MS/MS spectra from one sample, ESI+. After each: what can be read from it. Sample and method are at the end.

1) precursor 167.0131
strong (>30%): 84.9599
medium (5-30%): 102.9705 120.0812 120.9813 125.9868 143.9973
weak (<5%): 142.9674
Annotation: Likely calcium adduct ion: CaC5H7N2O2+. Eluted at 270 s.

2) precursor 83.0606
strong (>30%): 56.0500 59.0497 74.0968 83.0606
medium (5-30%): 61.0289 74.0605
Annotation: Tentatively Fomepizole, Cc1cn[nH]c1 (C4H6N2, [M+H]+). Eluted at 256 s.

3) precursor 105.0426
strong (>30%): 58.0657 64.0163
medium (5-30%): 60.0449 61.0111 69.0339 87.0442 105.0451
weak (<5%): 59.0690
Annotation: Ion formula C4H6N2Na+; adduct and structure open. Another ion of the same compound would help confirm this. Some main peaks are unassigned, so the spectrum may be mixed. Eluted at 272 s.

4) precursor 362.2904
strong (>30%): 67.0546 [C5H7+] 81.0701 [C6H9+] 109.1015 [C8H13+] 125.0966 [C8H13O+] 155.1070 [C9H15O2+] 173.1178 [C9H17O3+] 187.1335 [C10H19O3+] 195.1388 [C12H19O2+] 203.1286 [C10H19O4+] 277.2166 [C18H29O2+ (CH11NO3 lost)]
medium (5-30%): 71.0859 [C5H11+] 93.0700 [C7H9+] 95.0857 [C7H11+] 97.1014 [C7H13+] 99.0806 [C6H11O+] 107.0858 [C8H11+] 135.1173 [C10H15+] 149.1329 [C11H17+]
Annotation: Likely formula C19H36O5 ([M+NH4]+, ion C19H40NO5+). Class: Fatty Acyls. Eluted at 266 s.

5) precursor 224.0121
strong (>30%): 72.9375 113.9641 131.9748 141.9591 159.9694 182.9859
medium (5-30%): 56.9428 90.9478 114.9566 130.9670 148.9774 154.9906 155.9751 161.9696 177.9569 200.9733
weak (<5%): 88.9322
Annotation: Reads as inorganic or metal-containing ion. Eluted at 274 s.

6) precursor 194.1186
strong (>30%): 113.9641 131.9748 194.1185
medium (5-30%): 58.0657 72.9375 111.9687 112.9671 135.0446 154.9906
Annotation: Ion formula probably C11H16NO2+. This scan alone may not settle the call. Some main peaks are unassigned, so the spectrum may be mixed. Eluted at 269 s.

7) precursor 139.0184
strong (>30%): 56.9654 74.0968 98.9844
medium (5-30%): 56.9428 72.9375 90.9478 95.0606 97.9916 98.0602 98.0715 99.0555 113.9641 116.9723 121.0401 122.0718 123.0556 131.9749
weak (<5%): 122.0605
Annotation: No confident formula. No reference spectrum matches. Eluted at 267 s.

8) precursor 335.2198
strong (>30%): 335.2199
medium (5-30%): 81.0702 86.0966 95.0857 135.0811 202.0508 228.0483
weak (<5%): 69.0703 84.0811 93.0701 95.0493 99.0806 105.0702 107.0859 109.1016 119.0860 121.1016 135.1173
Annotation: Fragments with one fitting formula: 135.1173 C10H15+, 135.0811 C9H11O+, 119.0860 C9H11+, 109.1016 C8H13+, 107.0859 C8H11+, 105.0702 C8H9+, 99.0806 C6H11O+, 95.0857 C7H11+, 95.0493 C6H7O+, 93.0701 C7H9+, 86.0966 C5H12N+, 84.0811 C5H10N+, 81.0702 C6H9+, 69.0703 C5H9+. No confident formula. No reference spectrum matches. Eluted at 274 s.

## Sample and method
Organism or sample type: Mus musculus
Instrument: Q-Exactive
Study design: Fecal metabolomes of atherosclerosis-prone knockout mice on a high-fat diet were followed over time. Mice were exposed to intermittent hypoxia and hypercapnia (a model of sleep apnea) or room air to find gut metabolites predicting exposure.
This injection: material: feces
Title: assorted dataset
MassIVE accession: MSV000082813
